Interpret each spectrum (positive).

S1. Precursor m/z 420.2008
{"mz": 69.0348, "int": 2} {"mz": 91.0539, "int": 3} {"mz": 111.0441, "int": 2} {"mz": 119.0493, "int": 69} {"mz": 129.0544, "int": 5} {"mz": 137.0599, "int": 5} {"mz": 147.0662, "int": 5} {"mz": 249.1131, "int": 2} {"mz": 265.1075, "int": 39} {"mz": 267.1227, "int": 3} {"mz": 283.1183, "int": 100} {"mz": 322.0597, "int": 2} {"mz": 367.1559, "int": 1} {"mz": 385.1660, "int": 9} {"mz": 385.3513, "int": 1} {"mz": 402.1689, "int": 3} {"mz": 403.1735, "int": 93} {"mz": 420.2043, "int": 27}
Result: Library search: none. Tentative formulas, best first: C22H30NO7+ 0.55. If right, neutral C22H26O7, [M+NH4]+. Under C22H30NO7+: main product ions: 403.1735 C22H27O7+, 385.1660 C22H25O6+, 283.1183 C14H19O6+, 265.1075 C14H17O5+, 137.0599 C8H9O2+, 129.0544 C6H9O3+, 119.0493 C8H7O+. Precursor loses NH3 to 403.1735. Eluted at 0.6 min.

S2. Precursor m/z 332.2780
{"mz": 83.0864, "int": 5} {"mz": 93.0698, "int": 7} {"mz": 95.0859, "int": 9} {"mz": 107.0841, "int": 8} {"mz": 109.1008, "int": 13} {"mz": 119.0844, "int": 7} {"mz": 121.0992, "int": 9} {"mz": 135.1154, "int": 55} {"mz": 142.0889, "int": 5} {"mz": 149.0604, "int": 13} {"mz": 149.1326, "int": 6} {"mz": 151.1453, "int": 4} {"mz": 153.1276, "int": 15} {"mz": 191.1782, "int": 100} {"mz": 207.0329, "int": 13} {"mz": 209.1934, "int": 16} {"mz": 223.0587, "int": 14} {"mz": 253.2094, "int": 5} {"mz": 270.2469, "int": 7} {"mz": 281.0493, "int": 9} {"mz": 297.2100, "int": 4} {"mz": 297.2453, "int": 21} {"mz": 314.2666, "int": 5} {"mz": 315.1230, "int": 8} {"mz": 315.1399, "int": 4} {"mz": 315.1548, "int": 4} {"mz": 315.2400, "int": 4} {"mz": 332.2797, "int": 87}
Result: Likely metal adduct ion. This scan alone may not settle the call. Eluted at 0.8 min.

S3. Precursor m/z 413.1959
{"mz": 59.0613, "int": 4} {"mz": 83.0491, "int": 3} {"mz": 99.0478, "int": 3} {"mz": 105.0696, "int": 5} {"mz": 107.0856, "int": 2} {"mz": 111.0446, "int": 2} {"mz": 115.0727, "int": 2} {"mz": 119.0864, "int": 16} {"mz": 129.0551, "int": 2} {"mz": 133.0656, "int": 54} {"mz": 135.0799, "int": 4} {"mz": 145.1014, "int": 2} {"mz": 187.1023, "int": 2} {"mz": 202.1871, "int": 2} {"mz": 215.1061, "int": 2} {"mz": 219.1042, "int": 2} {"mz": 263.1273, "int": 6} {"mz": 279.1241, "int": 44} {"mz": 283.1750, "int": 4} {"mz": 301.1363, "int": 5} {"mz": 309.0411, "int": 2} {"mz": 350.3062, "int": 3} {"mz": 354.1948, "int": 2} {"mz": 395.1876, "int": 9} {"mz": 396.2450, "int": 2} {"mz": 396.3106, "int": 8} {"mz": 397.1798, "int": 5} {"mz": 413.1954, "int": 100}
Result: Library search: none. No confident formula. By mass alone: 105.0696 C8H9+, 83.0491 C5H7O+. Eluted at 0.9 min.

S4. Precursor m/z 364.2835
{"mz": 86.0703, "int": 1} {"mz": 86.0997, "int": 1} {"mz": 88.0747, "int": 1} {"mz": 88.1126, "int": 69} [C5H14N+] {"mz": 105.0706, "int": 1} {"mz": 127.1095, "int": 1} {"mz": 152.0580, "int": 3} {"mz": 197.1859, "int": 1} {"mz": 213.1587, "int": 1} {"mz": 237.2240, "int": 1} {"mz": 251.0463, "int": 2} {"mz": 304.0232, "int": 1} {"mz": 305.1656, "int": 2} {"mz": 311.1678, "int": 1} {"mz": 322.9846, "int": 4} {"mz": 323.1978, "int": 2} {"mz": 328.3143, "int": 2} {"mz": 329.2007, "int": 7} {"mz": 329.2282, "int": 1} {"mz": 329.2493, "int": 3} {"mz": 329.2704, "int": 5} {"mz": 346.2737, "int": 2} {"mz": 347.1343, "int": 3} {"mz": 347.2009, "int": 2} {"mz": 347.2634, "int": 12} {"mz": 347.2883, "int": 4} {"mz": 347.3307, "int": 1} {"mz": 364.2857, "int": 100} [C22H38NO3+ precursor]
Result: Best ion formula, uncertain: C22H38NO3+. This scan alone may not settle the call. Eluted at 0.9 min.

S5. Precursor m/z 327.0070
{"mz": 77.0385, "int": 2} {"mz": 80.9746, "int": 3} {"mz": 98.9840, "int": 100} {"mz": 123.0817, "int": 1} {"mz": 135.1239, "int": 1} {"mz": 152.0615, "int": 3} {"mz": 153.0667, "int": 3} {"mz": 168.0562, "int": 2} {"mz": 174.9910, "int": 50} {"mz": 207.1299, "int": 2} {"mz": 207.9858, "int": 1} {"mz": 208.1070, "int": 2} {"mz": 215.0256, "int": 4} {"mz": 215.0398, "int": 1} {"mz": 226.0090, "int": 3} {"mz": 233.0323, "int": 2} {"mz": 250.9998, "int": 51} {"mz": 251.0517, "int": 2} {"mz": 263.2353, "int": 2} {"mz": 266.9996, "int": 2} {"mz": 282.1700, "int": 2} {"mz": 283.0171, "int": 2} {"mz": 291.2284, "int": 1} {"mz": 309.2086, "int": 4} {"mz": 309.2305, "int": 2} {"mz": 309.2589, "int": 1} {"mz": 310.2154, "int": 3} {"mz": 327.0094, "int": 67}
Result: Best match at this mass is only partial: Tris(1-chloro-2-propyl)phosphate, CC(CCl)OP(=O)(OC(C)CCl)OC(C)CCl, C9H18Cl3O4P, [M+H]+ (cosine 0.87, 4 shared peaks). No confident formula. Eluted at 0.7 min.

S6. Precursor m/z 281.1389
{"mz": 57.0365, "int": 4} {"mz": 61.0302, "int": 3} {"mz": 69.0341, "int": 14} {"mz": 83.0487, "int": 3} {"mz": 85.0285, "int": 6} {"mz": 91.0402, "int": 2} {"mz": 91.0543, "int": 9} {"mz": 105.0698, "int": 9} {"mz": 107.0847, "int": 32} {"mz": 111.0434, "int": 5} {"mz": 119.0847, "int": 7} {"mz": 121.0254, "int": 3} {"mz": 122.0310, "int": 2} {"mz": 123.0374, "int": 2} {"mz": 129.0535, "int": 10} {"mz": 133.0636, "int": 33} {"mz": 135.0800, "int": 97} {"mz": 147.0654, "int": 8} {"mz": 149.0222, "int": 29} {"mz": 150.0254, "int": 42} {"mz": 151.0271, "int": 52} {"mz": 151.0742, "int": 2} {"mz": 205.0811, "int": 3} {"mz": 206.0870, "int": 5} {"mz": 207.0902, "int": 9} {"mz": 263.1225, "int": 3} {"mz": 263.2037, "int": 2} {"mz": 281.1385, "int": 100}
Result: C15H21O5+; most likely C15H20O5 as [M+H]+. No structure assigned. Eluted at 0.7 min.

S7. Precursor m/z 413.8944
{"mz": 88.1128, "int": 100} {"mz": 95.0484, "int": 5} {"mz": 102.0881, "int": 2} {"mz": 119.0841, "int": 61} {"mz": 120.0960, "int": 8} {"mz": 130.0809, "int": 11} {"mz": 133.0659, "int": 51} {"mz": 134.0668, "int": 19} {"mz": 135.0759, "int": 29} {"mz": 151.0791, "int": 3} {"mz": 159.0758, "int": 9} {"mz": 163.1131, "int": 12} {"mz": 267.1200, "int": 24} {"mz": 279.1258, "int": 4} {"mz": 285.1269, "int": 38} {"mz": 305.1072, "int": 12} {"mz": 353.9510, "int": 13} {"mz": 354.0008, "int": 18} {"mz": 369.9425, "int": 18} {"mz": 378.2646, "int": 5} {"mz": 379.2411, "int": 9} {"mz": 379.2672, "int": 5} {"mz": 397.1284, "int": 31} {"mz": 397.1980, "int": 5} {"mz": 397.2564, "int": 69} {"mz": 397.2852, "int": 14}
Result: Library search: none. No confident formula. By mass alone: 159.0758 C6H11N2O3+, 88.1128 C5H14N+. Eluted at 0.7 min.

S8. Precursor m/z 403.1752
{"mz": 59.0636, "int": 3} {"mz": 99.0440, "int": 2} {"mz": 102.1298, "int": 2} {"mz": 113.0629, "int": 2} {"mz": 119.0492, "int": 74} [C8H7O+] {"mz": 129.0548, "int": 6} [C6H9O3+] {"mz": 136.9415, "int": 5} {"mz": 137.0570, "int": 5} {"mz": 147.0648, "int": 5} [C6H11O4+] {"mz": 249.1130, "int": 8} [C14H17O4+ loss of C8H10O3] {"mz": 265.1081, "int": 27} [C14H17O5+ loss of C8H10O2] {"mz": 267.1211, "int": 9} [C14H19O5+ loss of C8H8O2] {"mz": 283.1194, "int": 60} {"mz": 305.0838, "int": 3} {"mz": 305.1159, "int": 3} [C20H17O3+ loss of C2H10O4] {"mz": 320.9387, "int": 2} {"mz": 321.0944, "int": 4} {"mz": 321.1509, "int": 4} {"mz": 343.0623, "int": 5} {"mz": 345.2315, "int": 2} {"mz": 350.2401, "int": 2} {"mz": 367.1502, "int": 4} {"mz": 385.1565, "int": 9} {"mz": 385.1690, "int": 8} {"mz": 386.2712, "int": 4} {"mz": 387.1775, "int": 13} {"mz": 387.1962, "int": 5} {"mz": 403.1772, "int": 100} [C22H27O7+ precursor]
Result: Best ion formula, uncertain: C22H27O7+. This scan alone may not settle the call. Eluted at 0.5 min.

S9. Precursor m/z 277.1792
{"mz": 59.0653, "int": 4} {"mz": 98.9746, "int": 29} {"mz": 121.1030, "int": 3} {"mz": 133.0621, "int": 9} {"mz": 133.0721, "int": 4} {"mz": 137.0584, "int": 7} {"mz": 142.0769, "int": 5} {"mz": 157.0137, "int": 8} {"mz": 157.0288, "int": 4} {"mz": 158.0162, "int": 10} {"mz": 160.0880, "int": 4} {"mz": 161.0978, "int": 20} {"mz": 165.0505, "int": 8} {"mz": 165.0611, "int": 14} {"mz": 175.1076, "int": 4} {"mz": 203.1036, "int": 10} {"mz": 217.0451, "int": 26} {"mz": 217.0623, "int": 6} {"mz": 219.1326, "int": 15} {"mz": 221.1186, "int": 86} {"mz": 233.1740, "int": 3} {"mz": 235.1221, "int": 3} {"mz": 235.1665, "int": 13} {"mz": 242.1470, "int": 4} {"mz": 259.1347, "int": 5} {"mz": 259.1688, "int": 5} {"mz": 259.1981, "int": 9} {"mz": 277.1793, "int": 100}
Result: Best ion formula, uncertain: C17H25O3+. Eluted at 0.9 min.

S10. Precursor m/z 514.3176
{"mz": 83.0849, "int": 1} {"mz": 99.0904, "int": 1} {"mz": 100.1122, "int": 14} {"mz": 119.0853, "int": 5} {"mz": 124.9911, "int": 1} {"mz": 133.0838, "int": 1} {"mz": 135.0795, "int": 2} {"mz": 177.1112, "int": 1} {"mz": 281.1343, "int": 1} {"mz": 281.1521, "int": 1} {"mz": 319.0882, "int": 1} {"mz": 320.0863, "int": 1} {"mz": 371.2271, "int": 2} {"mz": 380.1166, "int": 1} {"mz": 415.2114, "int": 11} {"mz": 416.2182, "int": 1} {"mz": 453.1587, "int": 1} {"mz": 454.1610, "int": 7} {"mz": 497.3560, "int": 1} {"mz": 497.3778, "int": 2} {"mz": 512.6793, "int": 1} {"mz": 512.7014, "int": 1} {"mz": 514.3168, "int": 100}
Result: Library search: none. No confident formula. By mass alone: 119.0853 C9H11+, 100.1122 C6H14N+, 83.0849 C6H11+. Eluted at 0.8 min.

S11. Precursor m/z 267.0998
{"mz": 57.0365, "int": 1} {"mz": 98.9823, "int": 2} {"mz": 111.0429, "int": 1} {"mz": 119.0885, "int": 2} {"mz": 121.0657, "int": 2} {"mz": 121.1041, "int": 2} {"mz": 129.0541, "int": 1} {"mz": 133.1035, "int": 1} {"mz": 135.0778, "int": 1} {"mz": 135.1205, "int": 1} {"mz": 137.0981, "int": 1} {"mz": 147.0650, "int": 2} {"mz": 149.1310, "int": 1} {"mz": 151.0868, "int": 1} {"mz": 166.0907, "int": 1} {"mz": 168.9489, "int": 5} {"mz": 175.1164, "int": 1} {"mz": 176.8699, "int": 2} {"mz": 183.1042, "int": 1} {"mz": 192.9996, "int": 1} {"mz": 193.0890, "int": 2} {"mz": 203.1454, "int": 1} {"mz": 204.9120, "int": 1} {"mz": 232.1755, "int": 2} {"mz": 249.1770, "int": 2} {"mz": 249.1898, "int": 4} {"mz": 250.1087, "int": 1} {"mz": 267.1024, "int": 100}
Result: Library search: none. No confident formula. By mass alone: 151.0868 C8H11N2O+. Eluted at 0.5 min.

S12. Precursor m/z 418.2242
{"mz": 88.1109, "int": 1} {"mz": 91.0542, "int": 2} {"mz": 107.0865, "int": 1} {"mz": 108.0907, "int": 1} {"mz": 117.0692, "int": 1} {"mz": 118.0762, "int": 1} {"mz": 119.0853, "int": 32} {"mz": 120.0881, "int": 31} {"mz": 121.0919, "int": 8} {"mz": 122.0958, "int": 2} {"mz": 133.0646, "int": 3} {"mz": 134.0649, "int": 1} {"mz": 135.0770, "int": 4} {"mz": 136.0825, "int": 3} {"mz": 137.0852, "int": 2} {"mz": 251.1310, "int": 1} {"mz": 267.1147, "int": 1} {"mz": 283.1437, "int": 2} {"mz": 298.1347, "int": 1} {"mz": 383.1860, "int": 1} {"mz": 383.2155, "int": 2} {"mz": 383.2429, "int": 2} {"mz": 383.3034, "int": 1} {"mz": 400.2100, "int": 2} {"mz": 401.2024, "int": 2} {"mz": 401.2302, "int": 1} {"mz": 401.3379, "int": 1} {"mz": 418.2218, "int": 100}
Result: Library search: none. No confident formula. By mass alone: 119.0853 C9H11+, 91.0542 C7H7+. Eluted at 0.7 min.

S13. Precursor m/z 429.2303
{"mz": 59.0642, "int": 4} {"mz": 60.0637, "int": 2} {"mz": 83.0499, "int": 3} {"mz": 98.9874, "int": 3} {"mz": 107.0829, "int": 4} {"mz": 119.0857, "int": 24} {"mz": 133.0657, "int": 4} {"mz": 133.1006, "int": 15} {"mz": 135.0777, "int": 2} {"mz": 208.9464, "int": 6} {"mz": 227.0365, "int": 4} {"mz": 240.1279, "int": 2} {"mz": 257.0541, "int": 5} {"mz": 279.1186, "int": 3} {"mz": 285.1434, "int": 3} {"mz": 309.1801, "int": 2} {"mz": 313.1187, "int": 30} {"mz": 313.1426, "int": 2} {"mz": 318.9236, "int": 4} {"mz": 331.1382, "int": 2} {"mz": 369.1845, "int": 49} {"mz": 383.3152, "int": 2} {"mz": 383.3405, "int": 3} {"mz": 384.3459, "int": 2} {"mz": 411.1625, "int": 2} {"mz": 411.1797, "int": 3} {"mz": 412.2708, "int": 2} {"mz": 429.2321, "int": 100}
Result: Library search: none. No confident formula. By mass alone: 133.1006 C10H13+, 119.0857 C9H11+, 83.0499 C5H7O+. Eluted at 0.8 min.

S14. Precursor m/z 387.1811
{"mz": 69.0349, "int": 1} {"mz": 77.0399, "int": 2} {"mz": 79.0553, "int": 2} {"mz": 83.0493, "int": 1} {"mz": 91.0527, "int": 1} {"mz": 93.0701, "int": 1} {"mz": 103.0549, "int": 1} {"mz": 105.0699, "int": 70} [C8H9+] {"mz": 119.0498, "int": 3} {"mz": 121.0634, "int": 8} {"mz": 129.0539, "int": 1} {"mz": 147.0656, "int": 2} {"mz": 265.1076, "int": 1} {"mz": 267.1222, "int": 4} [C14H19O5+ loss of C8H8O] {"mz": 281.1009, "int": 3} [C14H17O6+ loss of C8H10] {"mz": 289.0716, "int": 1} {"mz": 289.0849, "int": 1} {"mz": 305.0941, "int": 2} {"mz": 369.1636, "int": 2} {"mz": 369.1823, "int": 1} {"mz": 387.1815, "int": 100} [C22H27O6+ precursor]
Result: [M+H]+ of C22H26O6; best candidate, uncertain: Cc1ccc(C2OC3COC(c4ccc(C)cc4)OC3C(C(O)CO)O2)cc1. Eluted at 0.5 min.
Structure candidates for C22H26O6 [M+H]+, most likely first: Cc1ccc(C2OC3COC(c4ccc(C)cc4)OC3C(C(O)CO)O2)cc1, p=0.55; Cc1ccccc1C1(C)OC2COC(c3ccccc3)OC2C(C(O)CO)O1, p=0.04; Cc1ccc(C2OCC(C3OC(c4ccc(C)cc4)OC3C(O)CO)O2)cc1, p=0.04; Cc1cccc(C2OC3COC(c4cccc(C)c4)OC3C(C(O)CO)O2)c1, p=0.03; none of these, p=0.34

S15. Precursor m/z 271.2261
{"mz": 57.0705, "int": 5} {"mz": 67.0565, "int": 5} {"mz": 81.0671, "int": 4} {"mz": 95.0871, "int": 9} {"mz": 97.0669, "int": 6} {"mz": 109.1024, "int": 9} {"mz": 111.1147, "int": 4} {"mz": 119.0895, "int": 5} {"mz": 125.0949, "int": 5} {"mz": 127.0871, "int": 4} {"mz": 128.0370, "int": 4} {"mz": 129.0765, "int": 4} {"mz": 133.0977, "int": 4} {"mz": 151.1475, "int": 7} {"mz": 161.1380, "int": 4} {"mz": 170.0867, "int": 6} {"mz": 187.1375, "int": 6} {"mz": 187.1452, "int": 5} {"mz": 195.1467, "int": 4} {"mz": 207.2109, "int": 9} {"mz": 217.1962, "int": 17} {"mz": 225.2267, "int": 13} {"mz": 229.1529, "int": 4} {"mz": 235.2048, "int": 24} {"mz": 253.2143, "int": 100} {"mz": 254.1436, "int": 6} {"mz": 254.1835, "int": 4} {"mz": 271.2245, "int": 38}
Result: Ion formula C16H31O3+; adduct and structure open. This scan alone may not settle the call. Eluted at 0.7 min.

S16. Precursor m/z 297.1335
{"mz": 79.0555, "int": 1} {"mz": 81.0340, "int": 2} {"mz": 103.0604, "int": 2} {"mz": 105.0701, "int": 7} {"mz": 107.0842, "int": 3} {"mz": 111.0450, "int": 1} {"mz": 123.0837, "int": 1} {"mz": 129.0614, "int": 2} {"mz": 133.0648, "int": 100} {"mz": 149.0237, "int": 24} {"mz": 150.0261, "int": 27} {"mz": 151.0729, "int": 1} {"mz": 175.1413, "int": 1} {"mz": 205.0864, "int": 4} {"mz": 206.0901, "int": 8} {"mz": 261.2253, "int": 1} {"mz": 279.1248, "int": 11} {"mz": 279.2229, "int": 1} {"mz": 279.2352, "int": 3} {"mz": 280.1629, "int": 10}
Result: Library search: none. Tentative formulas, best first: C15H21O6+ 0.93. If right, neutral C15H20O6, [M+H]+. Under C15H21O6+: main product ions: 205.0864 C12H13O3+, 149.0237 C8H5O3+, 133.0648 C9H9O+, 105.0701 C8H9+. Eluted at 0.6 min.

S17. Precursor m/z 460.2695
{"mz": 107.0860, "int": 1} {"mz": 117.0716, "int": 1} {"mz": 119.0854, "int": 32} [C9H11+] {"mz": 129.0557, "int": 1} {"mz": 133.0634, "int": 1} {"mz": 135.0798, "int": 11} [C9H11O+] {"mz": 147.0646, "int": 1} {"mz": 281.1385, "int": 6} [C15H21O5+ loss of C11H17NO] {"mz": 295.1214, "int": 1} {"mz": 397.1995, "int": 1} {"mz": 415.2124, "int": 51} [C24H31O6+ loss of C2H7N] {"mz": 425.2859, "int": 1} {"mz": 443.2095, "int": 10} {"mz": 460.2709, "int": 100} [C26H38NO6+ precursor]
Result: Best ion formula, uncertain: C26H38NO6+. Eluted at 0.6 min.

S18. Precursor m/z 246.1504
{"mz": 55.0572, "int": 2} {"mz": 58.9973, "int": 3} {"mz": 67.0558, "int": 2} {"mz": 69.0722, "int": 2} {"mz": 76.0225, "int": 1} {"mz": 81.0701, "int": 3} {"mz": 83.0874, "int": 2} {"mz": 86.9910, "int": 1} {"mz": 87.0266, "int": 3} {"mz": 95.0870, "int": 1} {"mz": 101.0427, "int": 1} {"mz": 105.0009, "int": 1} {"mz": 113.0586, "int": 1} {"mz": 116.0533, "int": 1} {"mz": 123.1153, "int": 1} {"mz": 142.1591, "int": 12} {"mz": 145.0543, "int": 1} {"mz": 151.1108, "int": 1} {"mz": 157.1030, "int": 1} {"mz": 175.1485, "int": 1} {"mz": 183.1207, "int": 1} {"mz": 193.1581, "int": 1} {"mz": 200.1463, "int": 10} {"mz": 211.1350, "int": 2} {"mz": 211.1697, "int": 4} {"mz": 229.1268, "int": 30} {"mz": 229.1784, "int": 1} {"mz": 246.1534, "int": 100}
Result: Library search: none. No confident formula. By mass alone: 142.1591 C9H20N+, 81.0701 C6H9+. Eluted at 0.5 min.

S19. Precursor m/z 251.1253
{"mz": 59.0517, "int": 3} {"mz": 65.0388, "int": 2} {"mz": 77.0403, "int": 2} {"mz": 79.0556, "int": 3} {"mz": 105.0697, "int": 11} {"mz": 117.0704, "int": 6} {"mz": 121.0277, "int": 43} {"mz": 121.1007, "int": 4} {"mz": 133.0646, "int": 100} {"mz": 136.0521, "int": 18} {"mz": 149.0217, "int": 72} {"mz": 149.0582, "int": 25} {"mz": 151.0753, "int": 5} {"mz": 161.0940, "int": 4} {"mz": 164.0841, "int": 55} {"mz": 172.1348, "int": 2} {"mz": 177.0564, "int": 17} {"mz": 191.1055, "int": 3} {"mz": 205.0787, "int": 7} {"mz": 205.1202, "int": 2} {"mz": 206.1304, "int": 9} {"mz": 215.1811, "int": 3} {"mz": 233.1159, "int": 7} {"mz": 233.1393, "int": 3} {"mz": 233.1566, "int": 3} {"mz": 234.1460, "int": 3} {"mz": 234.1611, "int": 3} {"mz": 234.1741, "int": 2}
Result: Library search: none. No confident formula. Eluted at 0.9 min.

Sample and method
Organism or sample type: Homo sapiens
Medium: delipidated serum DMEM
Method: positive mode QTOF
Dose: 200 uM
Strain: HuH-7_Lok
Material: cells
Treatment: BSA-oleic acid
Genotype: TM6SF2 wild type overexpression
Time: 24 hours
Data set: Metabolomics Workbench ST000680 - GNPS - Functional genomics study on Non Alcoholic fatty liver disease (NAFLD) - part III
